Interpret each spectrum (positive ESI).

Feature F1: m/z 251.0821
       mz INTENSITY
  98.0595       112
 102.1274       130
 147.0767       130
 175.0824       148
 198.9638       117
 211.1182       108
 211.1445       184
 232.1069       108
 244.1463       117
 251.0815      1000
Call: The ion is C10H16N2NaO2S+. This ion alone may not settle the call. It comes off at 2.0 min.

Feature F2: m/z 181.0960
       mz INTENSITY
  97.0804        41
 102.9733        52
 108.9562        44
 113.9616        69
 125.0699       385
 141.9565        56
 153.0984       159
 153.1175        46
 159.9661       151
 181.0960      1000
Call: The ion is C9H13N2O2+. This scan alone may not settle the call. It comes off at 2.0 min.

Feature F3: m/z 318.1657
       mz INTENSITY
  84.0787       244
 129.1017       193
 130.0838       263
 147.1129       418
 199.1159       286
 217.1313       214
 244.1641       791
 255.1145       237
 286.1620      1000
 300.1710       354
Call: Neutral losses: C2H2O3 to 244.1641. It comes off at 1.9 min.

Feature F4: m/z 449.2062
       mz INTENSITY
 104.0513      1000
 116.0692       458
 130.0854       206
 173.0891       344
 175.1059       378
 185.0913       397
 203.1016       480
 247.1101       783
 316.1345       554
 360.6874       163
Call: [M+H]+ of C18H32N4O7S; probably CSCCC(NC(=O)C(NC(=O)C(N)C(C)O)C(C)O)C(=O)N1CCCC1C(=O)O or a near isomer. Likely class: Carboxylic acids and derivatives. It comes off at 1.8 min.
Chance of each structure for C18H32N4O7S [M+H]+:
CSCCC(NC(=O)C(NC(=O)C(N)C(C)O)C(C)O)C(=O)N1CCCC1C(=O)O: 0.75
none of these: 0.25
Assigned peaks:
104.0513: C4H10NS+
130.0854: C6H12NO2+
175.1059: C7H15N2O3+
185.0913: C8H13N2O3+
203.1016: C8H15N2O4+
247.1101: C10H19N2O3S+

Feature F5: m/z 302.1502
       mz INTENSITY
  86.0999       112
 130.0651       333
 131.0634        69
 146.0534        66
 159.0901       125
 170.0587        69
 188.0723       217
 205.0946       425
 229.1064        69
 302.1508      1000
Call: C16H20N3O3+; most likely C16H19N3O3 as [M+H]+. No structure assigned. This scan alone may not settle the call. It comes off at 2.0 min.
Assigned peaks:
130.0651: C9H8N+ loss of C7H12N2O3
159.0901: C10H11N2+ loss of C6H9NO3
170.0587: C11H8NO+ loss of C5H12N2O2
205.0946: C11H13N2O2+ loss of C5H7NO
302.1508: C16H20N3O3+ precursor

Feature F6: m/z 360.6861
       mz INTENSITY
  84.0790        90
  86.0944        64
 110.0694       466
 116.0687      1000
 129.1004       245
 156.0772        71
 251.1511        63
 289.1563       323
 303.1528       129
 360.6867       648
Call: Low-mass fragments fit 116.0687 C5H10NO2+, 84.0790 C5H10N+. It comes off at 1.7 min.

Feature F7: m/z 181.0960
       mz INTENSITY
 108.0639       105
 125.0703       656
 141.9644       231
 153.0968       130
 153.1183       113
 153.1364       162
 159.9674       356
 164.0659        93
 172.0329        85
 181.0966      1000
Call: The ion is C9H13N2O2+. This scan alone may not settle the call. It comes off at 2.0 min.

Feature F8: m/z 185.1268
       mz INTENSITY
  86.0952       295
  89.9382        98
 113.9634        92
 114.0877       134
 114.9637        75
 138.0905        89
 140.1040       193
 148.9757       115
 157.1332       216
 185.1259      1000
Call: The ion is C9H17N2O2+. This scan alone may not settle the call. It comes off at 1.7 min.

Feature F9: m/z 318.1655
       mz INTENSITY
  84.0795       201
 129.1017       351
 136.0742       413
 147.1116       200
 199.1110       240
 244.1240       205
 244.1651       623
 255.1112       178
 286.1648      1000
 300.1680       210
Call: Ion formula probably C13H24N3O6+. This spectrum alone may not be enough to confirm it. It comes off at 1.9 min.
Chance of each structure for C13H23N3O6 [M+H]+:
Leu-Asp-Ala, CC(C)CC(N)C(=O)NC(CC(=O)O)C(=O)NC(C)C(=O)O: 0.09
Ile-Asp-Ala, CCC(C)C(N)C(=O)NC(CC(=O)O)C(=O)NC(C)C(=O)O: 0.05
none of these: 0.86
Assigned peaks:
84.0795: C5H10N+
129.1017: C6H13N2O+ loss of C7H11NO5
136.0742: C8H10NO+ loss of C5H14N2O5
147.1116: C6H15N2O2+ loss of C7H9NO4
244.1651: C11H22N3O3+ loss of C2H2O3

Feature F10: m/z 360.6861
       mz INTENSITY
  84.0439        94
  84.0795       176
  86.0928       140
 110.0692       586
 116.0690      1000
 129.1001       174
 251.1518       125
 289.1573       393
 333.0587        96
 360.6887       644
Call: Low-mass fragments fit 116.0690 C5H10NO2+, 84.0795 C5H10N+. Often a marker: 84.0795 (lysine or pipecolate immonium); isomers are possible. It comes off at 1.7 min.

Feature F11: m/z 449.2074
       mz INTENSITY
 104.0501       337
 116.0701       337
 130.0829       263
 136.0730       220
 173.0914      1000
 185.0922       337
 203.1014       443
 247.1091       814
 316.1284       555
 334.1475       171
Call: C18H33N4O7S+; most likely C18H32N4O7S as [M+H]+. No structure assigned. It comes off at 1.8 min.
Chance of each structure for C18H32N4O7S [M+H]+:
CSCCC(NC(=O)C(NC(=O)C(N)C(C)O)C(C)O)C(=O)N1CCCC1C(=O)O: 0.37
none of these: 0.63
Assigned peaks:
104.0501: C7H6N+
116.0701: C5H10NO2+
173.0914: C7H13N2O3+
185.0922: C8H13N2O3+
203.1014: C8H15N2O4+
247.1091: C10H19N2O3S+
316.1284: C16H18N3O4+ loss of C2H15NO3S

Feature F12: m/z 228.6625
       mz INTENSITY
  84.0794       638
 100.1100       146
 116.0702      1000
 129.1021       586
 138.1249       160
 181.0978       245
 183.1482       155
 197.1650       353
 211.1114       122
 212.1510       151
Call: Not annotated. It comes off at 1.9 min.

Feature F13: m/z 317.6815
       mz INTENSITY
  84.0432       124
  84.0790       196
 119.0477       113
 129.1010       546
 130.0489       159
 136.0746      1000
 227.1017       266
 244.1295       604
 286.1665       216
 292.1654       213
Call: Low-mass fragments fit 84.0790 C5H10N+. Often a marker: 84.0790 (lysine or pipecolate immonium); isomers are possible. It comes off at 1.9 min.

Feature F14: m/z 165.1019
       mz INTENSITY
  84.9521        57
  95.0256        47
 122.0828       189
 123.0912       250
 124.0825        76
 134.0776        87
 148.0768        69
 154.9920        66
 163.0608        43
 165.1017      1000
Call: Ion formula probably C9H13N2O+. It comes off at 2.0 min.
Assigned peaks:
123.0912: C7H11N2+ loss of C2H2O
148.0768: C9H10NO+ loss of NH3
165.1017: C9H13N2O+ precursor

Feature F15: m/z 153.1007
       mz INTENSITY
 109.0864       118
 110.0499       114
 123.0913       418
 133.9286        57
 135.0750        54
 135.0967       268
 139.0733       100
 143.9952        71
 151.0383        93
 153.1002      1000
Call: The ion is C8H13N2O+. This scan alone may not settle the call. It comes off at 1.7 min.

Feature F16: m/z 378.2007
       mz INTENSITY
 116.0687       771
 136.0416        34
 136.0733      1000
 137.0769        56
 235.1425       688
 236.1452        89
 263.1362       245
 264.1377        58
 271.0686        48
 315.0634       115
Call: [M+H]+ of C19H27N3O5; probably Tyr-Val-Pro, CC(C)C(NC(=O)C(N)Cc1ccc(O)cc1)C(=O)N1CCCC1C(=O)O or a near isomer. Likely class: Carboxylic acids and derivatives. It comes off at 1.7 min.
Chance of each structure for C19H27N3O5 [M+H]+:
Tyr-Val-Pro, CC(C)C(NC(=O)C(N)Cc1ccc(O)cc1)C(=O)N1CCCC1C(=O)O: 0.76
none of these: 0.24
Assigned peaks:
116.0687: C5H10NO2+
235.1425: C13H19N2O2+ loss of C6H9NO3
263.1362: C14H19N2O3+ loss of C5H9NO2

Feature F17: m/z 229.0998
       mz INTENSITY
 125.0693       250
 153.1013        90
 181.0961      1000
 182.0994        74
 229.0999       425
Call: Tentatively cyclo(methionylpropyl), CSCCC1NC(=O)C2CCCN2C1=O or a related isomer (C10H16N2O2S, [M+H]+). It comes off at 2.0 min.
Chance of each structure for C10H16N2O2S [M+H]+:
cyclo(methionylpropyl), CSCCC1NC(=O)C2CCCN2C1=O: 0.60
none of these: 0.40
Assigned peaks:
125.0693: C6H9N2O+ loss of C4H8OS
153.1013: C8H13N2O+ loss of C2H4OS
181.0961: C9H13N2O2+ loss of CH4S
229.0999: C10H17N2O2S+ precursor

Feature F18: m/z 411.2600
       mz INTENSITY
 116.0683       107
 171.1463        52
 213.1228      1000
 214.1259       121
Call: [M+H]+ of C20H34N4O5; probably CC(C)C(N)C(=O)NC(C(=O)N1CCCC1C(=O)N1CCCC1C(=O)O)C(C)C or a near isomer. Likely class: Polypeptides. It comes off at 1.9 min.
Chance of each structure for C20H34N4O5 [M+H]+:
CC(C)C(N)C(=O)NC(C(=O)N1CCCC1C(=O)N1CCCC1C(=O)O)C(C)C: 0.75
none of these: 0.25
Assigned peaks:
213.1228: C10H17N2O3+ loss of C10H18N2O2

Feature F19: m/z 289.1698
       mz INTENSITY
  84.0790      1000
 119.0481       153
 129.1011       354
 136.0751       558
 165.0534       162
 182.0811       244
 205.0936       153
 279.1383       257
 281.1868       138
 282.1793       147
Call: Low-mass fragments fit 84.0790 C5H10N+. Often a marker: 84.0790 (lysine or pipecolate immonium); isomers are possible. It comes off at 1.7 min.

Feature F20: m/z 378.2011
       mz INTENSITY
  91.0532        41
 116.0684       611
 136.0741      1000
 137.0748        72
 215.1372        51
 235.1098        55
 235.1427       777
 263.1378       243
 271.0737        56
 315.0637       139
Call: Tentatively Tyr-Val-Pro, CC(C)C(NC(=O)C(N)Cc1ccc(O)cc1)C(=O)N1CCCC1C(=O)O or a related isomer (C19H27N3O5, [M+H]+). Likely class: Carboxylic acids and derivatives. It comes off at 1.7 min.
Chance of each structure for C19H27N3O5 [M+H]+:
Tyr-Val-Pro, CC(C)C(NC(=O)C(N)Cc1ccc(O)cc1)C(=O)N1CCCC1C(=O)O: 0.68
Val-Tyr-Pro, CC(C)C(N)C(=O)NC(Cc1ccc(O)cc1)C(=O)N1CCCC1C(=O)O: 0.12
none of these: 0.20
Assigned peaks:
91.0532: C7H7+
136.0741: C8H10NO+
215.1372: C10H19N2O3+ loss of C9H9NO2
235.1098: C17H15O+ loss of C2H13N3O4
235.1427: C13H19N2O2+ loss of C6H9NO3
263.1378: C14H19N2O3+ loss of C5H9NO2

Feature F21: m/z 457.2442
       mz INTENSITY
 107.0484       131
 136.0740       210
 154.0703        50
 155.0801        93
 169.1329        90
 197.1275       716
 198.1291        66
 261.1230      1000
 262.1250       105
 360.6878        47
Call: Tentatively Mabetailiamide, CC(C)C1NC(=O)C2CCCN2C(=O)C(Cc2ccc(O)cc2)NC(=O)C2CCCN2C1=O or a related isomer (C24H32N4O5, [M+H]+). Likely class: Carboxylic acids and derivatives. It comes off at 1.6 min.
Chance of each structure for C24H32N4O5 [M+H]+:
Mabetailiamide, CC(C)C1NC(=O)C2CCCN2C(=O)C(Cc2ccc(O)cc2)NC(=O)C2CCCN2C1=O: 0.59
none of these: 0.41
Assigned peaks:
107.0484: C7H7O+
154.0703: C4H12NO5+
155.0801: C7H11N2O2+
169.1329: C9H17N2O+
197.1275: C10H17N2O2+
261.1230: C14H17N2O3+ loss of C10H16N2O2

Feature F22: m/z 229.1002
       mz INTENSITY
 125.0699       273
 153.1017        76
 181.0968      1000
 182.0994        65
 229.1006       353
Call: Tentatively cyclo(methionylpropyl), CSCCC1NC(=O)C2CCCN2C1=O or a related isomer (C10H16N2O2S, [M+H]+). It comes off at 1.9 min.
Chance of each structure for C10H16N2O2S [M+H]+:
cyclo(methionylpropyl), CSCCC1NC(=O)C2CCCN2C1=O: 0.60
none of these: 0.40
Assigned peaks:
125.0699: C6H9N2O+ loss of C4H8OS
153.1017: C8H13N2O+ loss of C2H4OS
181.0968: C9H13N2O2+ loss of CH4S
229.1006: C10H17N2O2S+ precursor

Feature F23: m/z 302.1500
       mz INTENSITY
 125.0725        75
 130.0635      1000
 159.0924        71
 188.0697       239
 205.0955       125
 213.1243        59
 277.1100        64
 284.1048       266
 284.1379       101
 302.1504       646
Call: C16H20N3O3+; most likely C16H19N3O3 as [M+H]+. No structure assigned. It comes off at 2.0 min.
Chance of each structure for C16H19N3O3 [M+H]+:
prolyltryptophan, O=C(O)C(Cc1c[nH]c2ccccc12)NC(=O)C1CCCN1: 0.13
none of these: 0.87
Assigned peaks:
130.0635: C9H8N+ loss of C7H12N2O3
159.0924: C10H11N2+ loss of C6H9NO3
188.0697: C11H10NO2+ loss of C5H10N2O
205.0955: C11H13N2O2+ loss of C5H7NO
213.1243: C10H17N2O3+ loss of C6H3N
284.1379: C16H18N3O2+ loss of H2O
302.1504: C16H20N3O3+ precursor

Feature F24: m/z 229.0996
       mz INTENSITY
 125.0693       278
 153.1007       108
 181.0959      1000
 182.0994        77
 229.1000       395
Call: Tentatively cyclo(methionylpropyl), CSCCC1NC(=O)C2CCCN2C1=O or a related isomer (C10H16N2O2S, [M+H]+). It comes off at 2.0 min.
Chance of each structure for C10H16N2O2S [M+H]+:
cyclo(methionylpropyl), CSCCC1NC(=O)C2CCCN2C1=O: 0.60
none of these: 0.40
Assigned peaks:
125.0693: C6H9N2O+ loss of C4H8OS
153.1007: C8H13N2O+ loss of C2H4OS
181.0959: C9H13N2O2+ loss of CH4S
229.1000: C10H17N2O2S+ precursor

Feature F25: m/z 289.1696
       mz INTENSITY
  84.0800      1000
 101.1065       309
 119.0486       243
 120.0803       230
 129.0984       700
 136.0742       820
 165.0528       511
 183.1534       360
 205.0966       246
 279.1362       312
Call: Low-mass fragments fit 101.1065 C5H13N2+, 84.0800 C5H10N+. Often a marker: 84.0800 (lysine or pipecolate immonium); isomers are possible. It comes off at 1.7 min.

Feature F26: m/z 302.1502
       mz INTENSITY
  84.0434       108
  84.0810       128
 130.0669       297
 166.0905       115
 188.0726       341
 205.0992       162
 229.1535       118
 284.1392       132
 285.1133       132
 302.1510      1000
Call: Ion formula probably C16H20N3O3+. This scan alone may not settle the call. It comes off at 2.0 min.

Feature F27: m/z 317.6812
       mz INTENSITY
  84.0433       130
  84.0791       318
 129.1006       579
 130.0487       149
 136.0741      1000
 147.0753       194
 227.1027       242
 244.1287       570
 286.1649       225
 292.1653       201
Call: Low-mass fragments fit 84.0791 C5H10N+. Often a marker: 84.0791 (lysine or pipecolate immonium); isomers are possible. It comes off at 2.0 min.

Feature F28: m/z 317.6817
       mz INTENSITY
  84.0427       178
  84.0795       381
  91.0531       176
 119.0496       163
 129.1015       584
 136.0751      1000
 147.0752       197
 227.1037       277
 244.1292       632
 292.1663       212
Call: Low-mass fragments fit 84.0795 C5H10N+. Often a marker: 84.0795 (lysine or pipecolate immonium); isomers are possible. It comes off at 2.0 min.

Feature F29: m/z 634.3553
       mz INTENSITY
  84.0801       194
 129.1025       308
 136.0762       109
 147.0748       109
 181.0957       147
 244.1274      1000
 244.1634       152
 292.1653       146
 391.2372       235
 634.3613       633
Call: C30H48N7O8+; most likely C30H47N7O8 as [M+H]+. No structure assigned. Likely class: Carboxylic acids and derivatives. This scan alone may not settle the call. It comes off at 2.0 min.
Chance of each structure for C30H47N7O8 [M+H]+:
CC(C)C(NC(=O)C(CCCCN)NC(=O)C(N)Cc1ccc(O)cc1)C(=O)N1CCCC1C(=O)NC(CCC(N)=O)C(=O)O (in silico): 0.19
CC(C)C(NC(=O)C(Cc1ccc(O)cc1)NC(=O)C(N)CCCCN)C(=O)N1CCCC1C(=O)NC(CCC(N)=O)C(=O)O (in silico): 0.03
none of these: 0.78
Assigned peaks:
84.0801: C5H10N+
129.1025: C6H13N2O+
136.0762: C8H10NO+
181.0957: C9H13N2O2+
292.1653: C15H22N3O3+
391.2372: C25H31N2O2+
634.3613: C30H48N7O8+ precursor

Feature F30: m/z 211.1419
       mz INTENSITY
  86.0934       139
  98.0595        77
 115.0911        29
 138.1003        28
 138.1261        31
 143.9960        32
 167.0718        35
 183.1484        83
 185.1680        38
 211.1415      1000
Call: The ion is C11H19N2O2+. This scan alone may not settle the call. It comes off at 1.8 min.

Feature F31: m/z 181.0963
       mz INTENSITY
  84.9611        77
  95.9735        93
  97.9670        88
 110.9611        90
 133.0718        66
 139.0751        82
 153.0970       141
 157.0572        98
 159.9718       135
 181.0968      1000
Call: Ion formula probably C9H13N2O2+. This scan alone may not settle the call. It comes off at 1.9 min.

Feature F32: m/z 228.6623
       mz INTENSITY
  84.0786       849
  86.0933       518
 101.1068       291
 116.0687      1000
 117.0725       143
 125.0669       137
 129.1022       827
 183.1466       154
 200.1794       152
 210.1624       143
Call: Unassigned. It comes off at 1.9 min.

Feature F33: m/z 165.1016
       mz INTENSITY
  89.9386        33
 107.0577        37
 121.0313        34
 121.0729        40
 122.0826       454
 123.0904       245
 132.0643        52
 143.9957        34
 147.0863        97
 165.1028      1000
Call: C9H13N2O+; most likely C9H12N2O as [M+H]+. No structure assigned. This scan alone may not settle the call. It comes off at 2.1 min.
Assigned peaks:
123.0904: C7H11N2+ loss of C2H2O
165.1028: C9H13N2O+ precursor

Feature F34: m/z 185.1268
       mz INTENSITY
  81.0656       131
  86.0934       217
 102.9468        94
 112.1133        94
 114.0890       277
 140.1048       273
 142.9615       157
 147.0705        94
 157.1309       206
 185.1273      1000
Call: The ion is C9H17N2O2+. This scan alone may not settle the call. It comes off at 1.7 min.

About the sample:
Sample origin: Escherichia coli
Instrument: maXis 4G
Study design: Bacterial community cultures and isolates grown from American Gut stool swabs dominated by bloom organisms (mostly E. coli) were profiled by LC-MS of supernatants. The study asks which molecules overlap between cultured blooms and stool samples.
Extract: solid-phase extraction, methanol eluate
Medium: tryptic soy broth
Material: culture supernatant
Project: AMG Bloom Attack
Keywords: bacteria, cultures, bloom
MassIVE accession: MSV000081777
